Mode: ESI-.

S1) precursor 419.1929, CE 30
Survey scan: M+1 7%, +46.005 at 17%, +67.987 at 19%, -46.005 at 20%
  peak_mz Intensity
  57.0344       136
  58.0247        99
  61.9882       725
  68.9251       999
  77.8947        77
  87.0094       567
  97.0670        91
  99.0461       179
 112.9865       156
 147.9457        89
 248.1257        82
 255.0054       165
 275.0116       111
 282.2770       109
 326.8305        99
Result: Best ion formula, uncertain: C19H31O10-. The call may need more than this one scan. Much of the strong signal is not assigned to this ion. Retention time: 260 s.

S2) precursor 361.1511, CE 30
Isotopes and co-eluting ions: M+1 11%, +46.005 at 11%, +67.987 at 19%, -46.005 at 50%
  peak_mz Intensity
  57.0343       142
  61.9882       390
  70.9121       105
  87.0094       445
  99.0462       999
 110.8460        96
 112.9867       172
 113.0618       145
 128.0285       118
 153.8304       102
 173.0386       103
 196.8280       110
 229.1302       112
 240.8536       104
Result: Fragments with one fitting formula: 87.0094 C3H3O3-, 57.0343 C3H5O-. Retention time: 260 s.

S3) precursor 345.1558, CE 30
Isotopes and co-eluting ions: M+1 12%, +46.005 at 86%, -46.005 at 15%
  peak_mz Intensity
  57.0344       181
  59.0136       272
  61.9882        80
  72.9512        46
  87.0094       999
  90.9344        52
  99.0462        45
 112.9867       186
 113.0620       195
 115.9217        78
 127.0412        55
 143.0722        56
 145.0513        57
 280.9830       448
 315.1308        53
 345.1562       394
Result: Best ion formula, uncertain: C16H25O8-. The call may need more than this one scan. Confidence 0.67. Retention time: 265 s.
Peaks: 57.0344: C3H5O-; 59.0136: C2H3O2-; 87.0094: C3H3O3-; 99.0462: C5H7O2-; 127.0412: C6H7O3-; 143.0722: C7H11O3-; 145.0513: C6H9O4-; 345.1562: precursor

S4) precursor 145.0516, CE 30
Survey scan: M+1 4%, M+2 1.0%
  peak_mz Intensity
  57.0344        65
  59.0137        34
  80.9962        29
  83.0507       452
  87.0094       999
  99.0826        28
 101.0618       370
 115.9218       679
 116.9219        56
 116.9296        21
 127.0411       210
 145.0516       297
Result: Best ion formula, uncertain: C6H9O4-. Confidence 0.90. Retention time: 306 s.
Peaks: 57.0344: C3H5O- (loss of C3H4O3); 83.0507: C5H7O- (loss of CH2O3); 87.0094: C3H3O3- (loss of C3H6O); 101.0618: C5H9O2- (loss of CO2); 127.0411: C6H7O3- (loss of H2O); 145.0516: precursor

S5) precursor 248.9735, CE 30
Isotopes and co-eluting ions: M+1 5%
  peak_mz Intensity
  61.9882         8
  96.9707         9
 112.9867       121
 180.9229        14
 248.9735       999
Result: Likely inorganic or metal-containing ion. Confidence 0.65. Retention time: 309 s.

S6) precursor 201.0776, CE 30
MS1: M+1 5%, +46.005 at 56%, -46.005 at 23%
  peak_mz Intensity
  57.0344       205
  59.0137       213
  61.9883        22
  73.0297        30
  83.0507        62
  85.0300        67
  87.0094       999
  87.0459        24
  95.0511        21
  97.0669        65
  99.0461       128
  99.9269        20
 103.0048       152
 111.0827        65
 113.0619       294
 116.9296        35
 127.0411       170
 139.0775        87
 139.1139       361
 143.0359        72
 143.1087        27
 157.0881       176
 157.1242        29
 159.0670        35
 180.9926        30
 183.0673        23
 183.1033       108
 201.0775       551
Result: Best ion formula, uncertain: C9H13O5-. Confidence 0.85. Retention time: 310 s.
Peaks: 57.0344: C3H5O- (loss of C6H8O4); 59.0137: C2H3O2- (loss of C7H10O3); 83.0507: C5H7O- (loss of C4H6O4); 85.0300: C4H5O2- (loss of C5H8O3); 87.0094: C3H3O3- (loss of C6H10O2); 97.0669: C6H9O- (loss of C3H4O4); 99.0461: C5H7O2- (loss of C4H6O3); 127.0411: C6H7O3- (loss of C3H6O2); 139.0775: C8H11O2- (loss of CH2O3); 143.0359: C6H7O4- (loss of C3H6O); 157.0881: C8H13O3- (loss of CO2); 201.0775: precursor

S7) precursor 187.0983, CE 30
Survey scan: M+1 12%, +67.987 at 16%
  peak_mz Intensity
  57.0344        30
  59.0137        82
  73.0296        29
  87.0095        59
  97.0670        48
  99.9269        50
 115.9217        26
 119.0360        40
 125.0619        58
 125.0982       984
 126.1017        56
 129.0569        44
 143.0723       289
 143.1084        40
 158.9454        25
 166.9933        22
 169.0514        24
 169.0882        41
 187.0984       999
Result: Best ion formula, uncertain: C9H15O4-. The call may need more than this one scan. Confidence 0.71. Retention time: 312 s.
Peaks: 59.0137: C2H3O2- (loss of C7H12O2); 87.0095: C3H3O3- (loss of C6H12O); 119.0360: C4H7O4- (loss of C5H8); 125.0619: C7H9O2- (loss of C2H6O2); 125.0982: C8H13O- (loss of CH2O3); 143.0723: C7H11O3- (loss of C2H4O); 143.1084: C8H15O2- (loss of CO2); 169.0882: C9H13O3- (loss of H2O); 187.0984: precursor

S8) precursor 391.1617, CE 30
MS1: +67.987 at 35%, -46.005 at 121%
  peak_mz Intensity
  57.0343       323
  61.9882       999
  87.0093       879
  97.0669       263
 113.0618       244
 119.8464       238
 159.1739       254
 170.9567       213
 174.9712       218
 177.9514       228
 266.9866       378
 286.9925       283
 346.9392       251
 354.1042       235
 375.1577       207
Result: Fragments with one fitting formula: 87.0093 C3H3O3-, 57.0343 C3H5O-. Retention time: 352 s.

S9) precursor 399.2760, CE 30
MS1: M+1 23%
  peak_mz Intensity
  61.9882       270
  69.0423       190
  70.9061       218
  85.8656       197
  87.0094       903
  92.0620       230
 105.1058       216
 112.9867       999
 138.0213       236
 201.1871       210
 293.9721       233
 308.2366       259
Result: Best ion formula, uncertain: C22H39O6-. Retention time: 356 s.

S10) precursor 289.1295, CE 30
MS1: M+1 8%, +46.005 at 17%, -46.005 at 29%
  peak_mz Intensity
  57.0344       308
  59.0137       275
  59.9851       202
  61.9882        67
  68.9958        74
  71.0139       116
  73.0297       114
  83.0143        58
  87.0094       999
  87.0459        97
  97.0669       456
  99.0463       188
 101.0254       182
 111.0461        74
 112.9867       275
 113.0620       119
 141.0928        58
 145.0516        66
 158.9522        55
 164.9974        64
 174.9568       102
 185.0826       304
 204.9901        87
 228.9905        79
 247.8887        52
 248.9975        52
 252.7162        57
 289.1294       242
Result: Best ion formula, uncertain: C13H21O7-. Confidence 0.72. Retention time: 356 s.
Peaks: 57.0344: C3H5O-; 59.0137: C2H3O2-; 71.0139: C3H3O2-; 73.0297: C3H5O2-; 83.0143: C4H3O2-; 87.0094: C3H3O3-; 87.0459: C4H7O2-; 97.0669: C6H9O- (loss of C7H12O6); 101.0254: C4H5O3- (loss of C9H16O4); 111.0461: C6H7O2- (loss of C7H14O5); 141.0928: C8H13O2- (loss of C5H8O5); 145.0516: C6H9O4- (loss of C7H12O3); 185.0826: C9H13O4- (loss of C4H8O3); 289.1294: precursor

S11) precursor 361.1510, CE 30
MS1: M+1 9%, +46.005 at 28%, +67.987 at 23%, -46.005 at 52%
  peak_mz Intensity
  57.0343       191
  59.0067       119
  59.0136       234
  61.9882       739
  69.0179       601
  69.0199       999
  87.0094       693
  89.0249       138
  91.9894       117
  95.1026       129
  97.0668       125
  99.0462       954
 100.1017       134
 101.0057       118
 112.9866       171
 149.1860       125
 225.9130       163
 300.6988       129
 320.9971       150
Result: Fragments with one fitting formula: 89.0249 C3H5O3-, 87.0094 C3H3O3-, 59.0136 C2H3O2-, 57.0343 C3H5O-. Retention time: 393 s.

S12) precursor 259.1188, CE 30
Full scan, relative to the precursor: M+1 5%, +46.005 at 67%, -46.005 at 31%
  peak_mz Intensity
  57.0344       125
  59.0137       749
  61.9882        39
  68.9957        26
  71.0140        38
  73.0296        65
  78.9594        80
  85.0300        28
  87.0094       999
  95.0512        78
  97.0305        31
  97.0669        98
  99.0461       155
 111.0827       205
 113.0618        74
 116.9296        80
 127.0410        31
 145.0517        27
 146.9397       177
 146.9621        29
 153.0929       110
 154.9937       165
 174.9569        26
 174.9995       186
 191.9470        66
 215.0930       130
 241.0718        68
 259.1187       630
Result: Best ion formula, uncertain: C12H19O6-. Confidence 0.82. Retention time: 401 s.
Peaks: 57.0344: C3H5O-; 59.0137: C2H3O2-; 73.0296: C3H5O2- (loss of C9H14O4); 87.0094: C3H3O3- (loss of C9H16O3); 95.0512: C6H7O- (loss of C6H12O5); 97.0669: C6H9O- (loss of C6H10O5); 99.0461: C5H7O2- (loss of C7H12O4); 113.0618: C6H9O2- (loss of C6H10O4); 153.0929: C9H13O2- (loss of C3H6O4); 215.0930: C10H15O5- (loss of C2H4O); 259.1187: precursor

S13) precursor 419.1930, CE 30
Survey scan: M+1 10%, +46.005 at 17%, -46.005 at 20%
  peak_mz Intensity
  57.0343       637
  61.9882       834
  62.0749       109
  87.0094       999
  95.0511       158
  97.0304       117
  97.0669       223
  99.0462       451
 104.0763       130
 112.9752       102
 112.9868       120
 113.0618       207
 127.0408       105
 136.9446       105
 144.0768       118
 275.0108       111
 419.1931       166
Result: Probably not a sample metabolite as such: magnesium adduct ion, MgC18H34NO6Cl-. Confidence 0.55. Retention time: 401 s.

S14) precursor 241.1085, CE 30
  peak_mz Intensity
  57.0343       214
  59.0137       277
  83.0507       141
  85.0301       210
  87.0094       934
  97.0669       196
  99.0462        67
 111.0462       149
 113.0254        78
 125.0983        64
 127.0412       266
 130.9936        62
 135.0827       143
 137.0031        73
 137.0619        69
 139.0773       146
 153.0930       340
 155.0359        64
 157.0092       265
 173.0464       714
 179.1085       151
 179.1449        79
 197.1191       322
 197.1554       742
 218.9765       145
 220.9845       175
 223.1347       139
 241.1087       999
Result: Best ion formula, uncertain: C12H17O5-. Another ion of the same compound would help confirm this. Confidence 0.80. The spectrum may be mixed. Retention time: 401 s.
Peaks: 57.0343: C3H5O- (loss of C9H12O4); 59.0137: C2H3O2- (loss of C10H14O3); 83.0507: C5H7O- (loss of C7H10O4); 85.0301: C4H5O2- (loss of C8H12O3); 87.0094: C3H3O3- (loss of C9H14O2); 97.0669: C6H9O- (loss of C6H8O4); 99.0462: C5H7O2- (loss of C7H10O3); 111.0462: C6H7O2- (loss of C6H10O3); 113.0254: C5H5O3- (loss of C7H12O2); 125.0983: C8H13O- (loss of C4H4O4); 127.0412: C6H7O3- (loss of C6H10O2); 137.0619: C8H9O2- (loss of C4H8O3); 139.0773: C8H11O2- (loss of C4H6O3); 153.0930: C9H13O2- (loss of C3H4O3); 155.0359: C7H7O4- (loss of C5H10O); 173.0464: C7H9O5- (loss of C5H8); 179.1085: C11H15O2- (loss of CH2O3); 197.1191: C11H17O3- (loss of CO2); 241.1087: precursor

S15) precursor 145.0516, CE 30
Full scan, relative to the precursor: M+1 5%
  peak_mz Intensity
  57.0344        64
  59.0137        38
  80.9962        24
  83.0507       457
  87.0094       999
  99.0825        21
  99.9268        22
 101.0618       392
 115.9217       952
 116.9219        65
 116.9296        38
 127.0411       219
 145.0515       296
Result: Best ion formula, uncertain: C6H9O4-. Confidence 0.90. Retention time: 438 s.
Peaks: 57.0344: C3H5O- (loss of C3H4O3); 83.0507: C5H7O- (loss of CH2O3); 87.0094: C3H3O3- (loss of C3H6O); 101.0618: C5H9O2- (loss of CO2); 127.0411: C6H7O3- (loss of H2O); 145.0515: precursor

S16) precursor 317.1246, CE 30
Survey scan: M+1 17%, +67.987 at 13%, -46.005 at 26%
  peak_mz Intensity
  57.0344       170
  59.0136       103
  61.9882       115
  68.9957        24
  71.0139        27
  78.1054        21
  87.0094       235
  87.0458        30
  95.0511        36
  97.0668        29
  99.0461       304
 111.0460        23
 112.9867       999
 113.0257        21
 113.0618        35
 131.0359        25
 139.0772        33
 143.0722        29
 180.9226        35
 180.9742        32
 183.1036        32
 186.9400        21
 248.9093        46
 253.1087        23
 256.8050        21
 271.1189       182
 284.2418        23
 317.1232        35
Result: Best ion formula, uncertain: C14H21O8-. Another ion of the same compound would help confirm this. Retention time: 439 s.

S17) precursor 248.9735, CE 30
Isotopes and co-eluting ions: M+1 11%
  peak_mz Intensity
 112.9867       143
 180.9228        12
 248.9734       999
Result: Likely inorganic or metal-containing ion. Confidence 0.80. Retention time: 441 s.

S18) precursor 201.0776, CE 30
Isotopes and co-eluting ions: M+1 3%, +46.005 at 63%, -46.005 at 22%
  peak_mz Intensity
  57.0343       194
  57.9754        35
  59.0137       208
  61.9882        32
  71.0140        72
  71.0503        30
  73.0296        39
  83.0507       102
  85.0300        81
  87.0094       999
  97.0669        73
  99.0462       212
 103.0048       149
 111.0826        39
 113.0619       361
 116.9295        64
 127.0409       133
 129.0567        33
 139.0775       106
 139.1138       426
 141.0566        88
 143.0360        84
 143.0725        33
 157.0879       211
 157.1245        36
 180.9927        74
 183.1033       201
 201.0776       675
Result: Best ion formula, uncertain: C9H13O5-. Confidence 0.85. Retention time: 441 s.
Peaks: 57.0343: C3H5O- (loss of C6H8O4); 59.0137: C2H3O2- (loss of C7H10O3); 71.0140: C3H3O2- (loss of C6H10O3); 83.0507: C5H7O- (loss of C4H6O4); 85.0300: C4H5O2- (loss of C5H8O3); 87.0094: C3H3O3- (loss of C6H10O2); 97.0669: C6H9O- (loss of C3H4O4); 99.0462: C5H7O2- (loss of C4H6O3); 103.0048: C3H3O4- (loss of C6H10O); 127.0409: C6H7O3- (loss of C3H6O2); 139.0775: C8H11O2- (loss of CH2O3); 141.0566: C7H9O3- (loss of C2H4O2); 143.0360: C6H7O4- (loss of C3H6O); 157.0879: C8H13O3- (loss of CO2); 201.0776: precursor

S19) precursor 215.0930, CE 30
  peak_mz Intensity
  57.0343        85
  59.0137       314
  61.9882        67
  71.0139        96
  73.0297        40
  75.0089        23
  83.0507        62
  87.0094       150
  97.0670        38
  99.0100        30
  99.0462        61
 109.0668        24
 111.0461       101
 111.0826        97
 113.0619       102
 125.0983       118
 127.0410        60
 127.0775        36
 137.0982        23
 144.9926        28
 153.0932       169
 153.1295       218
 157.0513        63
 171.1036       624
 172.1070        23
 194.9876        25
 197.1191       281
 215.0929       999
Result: Best ion formula, uncertain: C10H15O5-. The call may need more than this one scan. Confidence 0.70. The spectrum may be mixed. Retention time: 441 s.
Peaks: 57.0343: C3H5O- (loss of C7H10O4); 59.0137: C2H3O2- (loss of C8H12O3); 71.0139: C3H3O2- (loss of C7H12O3); 73.0297: C3H5O2- (loss of C7H10O3); 83.0507: C5H7O- (loss of C5H8O4); 87.0094: C3H3O3- (loss of C7H12O2); 99.0462: C5H7O2- (loss of C5H8O3); 111.0461: C6H7O2- (loss of C4H8O3); 111.0826: C7H11O- (loss of C3H4O4); 113.0619: C6H9O2- (loss of C4H6O3); 125.0983: C8H13O- (loss of C2H2O4); 127.0410: C6H7O3- (loss of C4H8O2); 127.0775: C7H11O2- (loss of C3H4O3); 153.0932: C9H13O2- (loss of CH2O3); 157.0513: C7H9O4- (loss of C3H6O); 171.1036: C9H15O3- (loss of CO2); 215.0929: precursor

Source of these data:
Source: Homo sapiens
Mass spectrometer: Thermo Q Exactive Orbitrap
Sample metadata: material: pancreatic cancer cells; extract: methanol/MTBE/water lipid extraction (upper MTBE phase); strain: MiaPaCa-2; chromatography: Reversed phase; Cadenza CD-C18 HPLC column (3.0 μm) 2.0 mm i.d. x 150 mm length (Imtakt, CD025)
Title: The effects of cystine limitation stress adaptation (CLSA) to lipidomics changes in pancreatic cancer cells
